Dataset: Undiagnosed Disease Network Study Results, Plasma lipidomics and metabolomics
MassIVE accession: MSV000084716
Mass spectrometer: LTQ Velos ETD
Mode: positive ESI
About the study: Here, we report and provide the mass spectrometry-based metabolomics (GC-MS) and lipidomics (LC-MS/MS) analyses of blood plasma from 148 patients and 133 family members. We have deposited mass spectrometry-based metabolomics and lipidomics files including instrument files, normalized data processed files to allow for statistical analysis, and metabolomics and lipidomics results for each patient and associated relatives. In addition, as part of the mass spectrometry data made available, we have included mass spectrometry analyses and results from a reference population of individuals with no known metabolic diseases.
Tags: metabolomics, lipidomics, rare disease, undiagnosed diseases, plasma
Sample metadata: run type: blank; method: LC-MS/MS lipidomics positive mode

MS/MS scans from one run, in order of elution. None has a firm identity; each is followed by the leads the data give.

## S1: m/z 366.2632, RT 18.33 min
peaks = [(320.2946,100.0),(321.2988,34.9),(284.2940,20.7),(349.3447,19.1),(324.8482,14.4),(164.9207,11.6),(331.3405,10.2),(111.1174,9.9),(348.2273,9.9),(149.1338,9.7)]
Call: Tentative composition C21H36NO4+. A better scan would help confirm this.

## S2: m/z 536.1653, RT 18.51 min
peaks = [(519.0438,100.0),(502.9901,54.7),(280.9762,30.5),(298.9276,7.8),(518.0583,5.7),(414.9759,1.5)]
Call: Likely siloxane background ion. A better scan would help confirm this.

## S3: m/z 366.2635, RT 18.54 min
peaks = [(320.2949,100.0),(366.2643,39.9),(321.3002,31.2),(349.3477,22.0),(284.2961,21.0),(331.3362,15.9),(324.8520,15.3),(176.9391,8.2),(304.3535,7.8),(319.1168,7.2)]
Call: Tentative composition C21H36NO4+. A better scan would help confirm this.

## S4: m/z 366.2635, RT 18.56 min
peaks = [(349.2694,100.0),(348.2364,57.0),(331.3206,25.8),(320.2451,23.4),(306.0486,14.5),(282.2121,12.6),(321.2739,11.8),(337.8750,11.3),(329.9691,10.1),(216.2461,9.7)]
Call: Tentative composition C21H36NO4+. A better scan would help confirm this. Much of the strong signal is not assigned to this ion.

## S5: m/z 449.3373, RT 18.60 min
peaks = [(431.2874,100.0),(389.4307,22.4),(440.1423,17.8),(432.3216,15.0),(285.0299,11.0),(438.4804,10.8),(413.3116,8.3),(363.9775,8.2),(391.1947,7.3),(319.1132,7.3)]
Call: Tentative composition C26H45N2O4+. A better scan would help confirm this. Much of the strong signal is not assigned to this ion.

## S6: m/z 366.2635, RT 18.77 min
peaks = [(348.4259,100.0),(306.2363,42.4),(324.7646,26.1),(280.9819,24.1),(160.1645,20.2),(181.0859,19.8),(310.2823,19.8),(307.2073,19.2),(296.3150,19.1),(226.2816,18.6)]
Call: Tentative composition C21H36NO4+. Much of the strong signal is not assigned to this ion.

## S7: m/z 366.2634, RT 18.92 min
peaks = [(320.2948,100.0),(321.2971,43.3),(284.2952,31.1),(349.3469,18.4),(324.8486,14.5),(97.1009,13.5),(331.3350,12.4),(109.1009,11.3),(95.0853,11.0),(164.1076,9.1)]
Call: Low-mass fragments fit 164.1076 C10H14NO+, 109.1009 C8H13+, 97.1009 C7H13+, 95.0853 C7H11+.

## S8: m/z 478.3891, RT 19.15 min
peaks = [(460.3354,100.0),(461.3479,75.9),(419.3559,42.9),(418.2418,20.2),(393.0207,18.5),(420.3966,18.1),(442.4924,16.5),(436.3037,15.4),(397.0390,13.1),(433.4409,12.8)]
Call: Tentative composition C29H52NO4+. A better scan would help confirm this. Much of the strong signal is not assigned to this ion.

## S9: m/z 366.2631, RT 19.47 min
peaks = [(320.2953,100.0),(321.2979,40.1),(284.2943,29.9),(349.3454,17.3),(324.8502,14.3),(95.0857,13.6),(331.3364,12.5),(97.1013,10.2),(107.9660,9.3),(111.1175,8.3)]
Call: Low-mass fragments fit 111.1175 C8H15+, 97.1013 C7H13+, 95.0857 C7H11+.

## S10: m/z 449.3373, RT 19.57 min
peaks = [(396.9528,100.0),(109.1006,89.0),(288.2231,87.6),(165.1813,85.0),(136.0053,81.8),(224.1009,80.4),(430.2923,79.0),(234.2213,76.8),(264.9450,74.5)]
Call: Tentative composition C26H45N2O4+. A better scan would help confirm this.

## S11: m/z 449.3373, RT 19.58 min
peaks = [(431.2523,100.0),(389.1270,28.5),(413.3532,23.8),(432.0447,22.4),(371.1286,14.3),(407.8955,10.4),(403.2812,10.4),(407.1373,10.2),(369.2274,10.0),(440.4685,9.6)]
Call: Tentative composition C26H45N2O4+. A better scan would help confirm this. Much of the strong signal is not assigned to this ion.

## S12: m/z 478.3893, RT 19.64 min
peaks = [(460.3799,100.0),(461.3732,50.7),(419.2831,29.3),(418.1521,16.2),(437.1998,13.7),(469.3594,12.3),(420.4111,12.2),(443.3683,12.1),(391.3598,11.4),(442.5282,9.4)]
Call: Tentative composition C29H52NO4+. Much of the strong signal is not assigned to this ion.

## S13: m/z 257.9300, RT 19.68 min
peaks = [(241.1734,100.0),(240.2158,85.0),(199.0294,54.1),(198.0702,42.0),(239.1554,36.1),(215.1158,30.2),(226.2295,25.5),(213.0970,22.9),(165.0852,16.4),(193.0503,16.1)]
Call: No confident match or formula.

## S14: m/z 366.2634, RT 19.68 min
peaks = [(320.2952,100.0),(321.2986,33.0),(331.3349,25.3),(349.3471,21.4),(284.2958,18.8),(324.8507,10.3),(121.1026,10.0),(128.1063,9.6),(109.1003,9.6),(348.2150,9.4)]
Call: Unassigned.

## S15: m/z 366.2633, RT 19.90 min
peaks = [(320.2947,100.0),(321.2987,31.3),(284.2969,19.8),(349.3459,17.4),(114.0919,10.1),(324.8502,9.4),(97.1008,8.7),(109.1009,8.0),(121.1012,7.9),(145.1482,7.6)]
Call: Low-mass fragments fit 121.1012 C9H13+, 114.0919 C6H12NO+, 109.1009 C8H13+, 97.1008 C7H13+.

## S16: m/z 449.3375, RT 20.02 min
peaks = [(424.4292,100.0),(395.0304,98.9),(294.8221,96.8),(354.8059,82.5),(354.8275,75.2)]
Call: Tentative composition C26H45N2O4+. A better scan would help confirm this.

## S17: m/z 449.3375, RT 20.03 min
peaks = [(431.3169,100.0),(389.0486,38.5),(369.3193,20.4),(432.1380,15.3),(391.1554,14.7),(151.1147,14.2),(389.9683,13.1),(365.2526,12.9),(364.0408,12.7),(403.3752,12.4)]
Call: Tentative composition C26H45N2O4+. A better scan would help confirm this. Much of the strong signal is not assigned to this ion.

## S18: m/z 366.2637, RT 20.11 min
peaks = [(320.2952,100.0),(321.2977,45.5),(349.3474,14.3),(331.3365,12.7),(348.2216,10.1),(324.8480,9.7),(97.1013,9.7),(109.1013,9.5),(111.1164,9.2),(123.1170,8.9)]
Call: Low-mass fragments fit 123.1170 C9H15+, 111.1164 C8H15+, 109.1013 C8H13+, 97.1013 C7H13+.

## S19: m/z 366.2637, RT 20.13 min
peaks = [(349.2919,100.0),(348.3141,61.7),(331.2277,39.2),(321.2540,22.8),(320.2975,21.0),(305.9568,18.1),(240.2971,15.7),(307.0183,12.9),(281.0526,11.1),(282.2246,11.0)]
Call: Tentative composition C21H36NO4+. Much of the strong signal is not assigned to this ion.

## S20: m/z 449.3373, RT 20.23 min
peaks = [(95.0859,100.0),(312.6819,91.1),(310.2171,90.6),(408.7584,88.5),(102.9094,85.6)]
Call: Tentative composition C26H45N2O4+.

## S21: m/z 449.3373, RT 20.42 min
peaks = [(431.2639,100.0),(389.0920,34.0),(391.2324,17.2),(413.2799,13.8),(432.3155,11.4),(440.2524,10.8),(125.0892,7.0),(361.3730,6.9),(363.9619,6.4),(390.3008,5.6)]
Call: Tentative composition C26H45N2O4+. A better scan would help confirm this. Much of the strong signal is not assigned to this ion.

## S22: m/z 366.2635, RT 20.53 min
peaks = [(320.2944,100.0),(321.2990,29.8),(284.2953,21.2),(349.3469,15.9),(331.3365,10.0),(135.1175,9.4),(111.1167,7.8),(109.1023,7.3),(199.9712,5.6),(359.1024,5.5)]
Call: Low-mass fragments fit 135.1175 C10H15+, 111.1167 C8H15+, 109.1023 C8H13+.

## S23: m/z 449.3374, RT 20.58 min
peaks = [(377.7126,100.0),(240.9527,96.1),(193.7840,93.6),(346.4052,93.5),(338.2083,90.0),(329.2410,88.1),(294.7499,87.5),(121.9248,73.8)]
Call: Tentative composition C26H45N2O4+. A better scan would help confirm this.

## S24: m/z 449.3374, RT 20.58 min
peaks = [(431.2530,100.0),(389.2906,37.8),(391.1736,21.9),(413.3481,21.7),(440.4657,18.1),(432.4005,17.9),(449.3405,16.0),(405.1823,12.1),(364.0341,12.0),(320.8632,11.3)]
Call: Tentative composition C26H45N2O4+. A better scan would help confirm this. Much of the strong signal is not assigned to this ion.

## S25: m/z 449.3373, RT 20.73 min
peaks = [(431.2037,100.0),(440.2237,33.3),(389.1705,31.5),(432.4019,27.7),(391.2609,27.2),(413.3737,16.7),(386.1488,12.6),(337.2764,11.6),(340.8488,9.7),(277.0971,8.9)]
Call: Tentative composition C26H45N2O4+. A better scan would help confirm this. Much of the strong signal is not assigned to this ion.

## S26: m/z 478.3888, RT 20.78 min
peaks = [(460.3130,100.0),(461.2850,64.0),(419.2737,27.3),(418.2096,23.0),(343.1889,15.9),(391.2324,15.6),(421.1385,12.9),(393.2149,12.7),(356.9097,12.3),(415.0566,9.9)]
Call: Tentative composition C29H52NO4+. A better scan would help confirm this. Much of the strong signal is not assigned to this ion.

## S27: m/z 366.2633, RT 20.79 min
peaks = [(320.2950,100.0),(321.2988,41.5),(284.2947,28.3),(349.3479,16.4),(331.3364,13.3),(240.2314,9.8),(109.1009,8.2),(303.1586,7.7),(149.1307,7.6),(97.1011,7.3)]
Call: The ion is C21H36NO4+. A better scan would help confirm this.

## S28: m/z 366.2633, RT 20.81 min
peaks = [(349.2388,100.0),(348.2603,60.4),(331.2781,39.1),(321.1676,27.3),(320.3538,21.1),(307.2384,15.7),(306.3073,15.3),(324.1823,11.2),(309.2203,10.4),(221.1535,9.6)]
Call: The ion is C21H36NO4+. Much of the strong signal is not assigned to this ion.

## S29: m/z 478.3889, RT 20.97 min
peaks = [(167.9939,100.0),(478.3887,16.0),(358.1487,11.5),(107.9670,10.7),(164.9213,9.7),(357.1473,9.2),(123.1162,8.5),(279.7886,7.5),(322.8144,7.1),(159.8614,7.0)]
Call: Low-mass fragments fit 123.1162 C9H15+.

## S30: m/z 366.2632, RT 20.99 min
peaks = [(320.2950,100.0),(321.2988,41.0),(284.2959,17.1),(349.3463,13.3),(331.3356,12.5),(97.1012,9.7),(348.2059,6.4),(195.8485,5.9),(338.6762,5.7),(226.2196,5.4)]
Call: The ion is C21H36NO4+. A better scan would help confirm this.

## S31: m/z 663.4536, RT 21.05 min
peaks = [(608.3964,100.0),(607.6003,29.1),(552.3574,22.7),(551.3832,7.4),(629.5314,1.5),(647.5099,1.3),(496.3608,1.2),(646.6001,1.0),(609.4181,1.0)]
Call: Likely Tris(2,4-di-tert-butylphenyl)phosphate, CC(C)(C)c1ccc(OP(=O)(Oc2ccc(C(C)(C)C)cc2C(C)(C)C)Oc2ccc(C(C)(C)C)cc2C(C)(C)C)c(C(C)(C)C)c1 (C42H63O4P, [M+H]+). A better scan would help confirm this.
Candidates for C42H63O4P [M+H]+, with the chance of each: Tris(2,4-di-tert-butylphenyl)phosphate, CC(C)(C)c1ccc(OP(=O)(Oc2ccc(C(C)(C)C)cc2C(C)(C)C)Oc2ccc(C(C)(C)C)cc2C(C)(C)C)c(C(C)(C)C)c1: 0.77; not listed: 0.23
Assigned peaks: 608.3964 C38H57O4P+•

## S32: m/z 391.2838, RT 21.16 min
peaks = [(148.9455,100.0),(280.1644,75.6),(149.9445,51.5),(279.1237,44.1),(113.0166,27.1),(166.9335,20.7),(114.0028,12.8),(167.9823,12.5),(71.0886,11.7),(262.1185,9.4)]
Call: Tentative composition C24H39O4+. A better scan would help confirm this. Much of the strong signal is not assigned to this ion.

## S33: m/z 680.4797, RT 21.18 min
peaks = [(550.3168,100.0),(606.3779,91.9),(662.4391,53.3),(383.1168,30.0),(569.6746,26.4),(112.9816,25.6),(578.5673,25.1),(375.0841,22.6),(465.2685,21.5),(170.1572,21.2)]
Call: Tentative composition C42H67NO4P+. Another ion of the same compound would help confirm this.

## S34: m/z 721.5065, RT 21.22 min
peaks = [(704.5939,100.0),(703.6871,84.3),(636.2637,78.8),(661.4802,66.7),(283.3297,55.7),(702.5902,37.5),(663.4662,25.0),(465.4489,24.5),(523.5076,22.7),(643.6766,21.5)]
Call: Tentative composition C38H73O12+. A better scan would help confirm this. Much of the strong signal is not assigned to this ion.
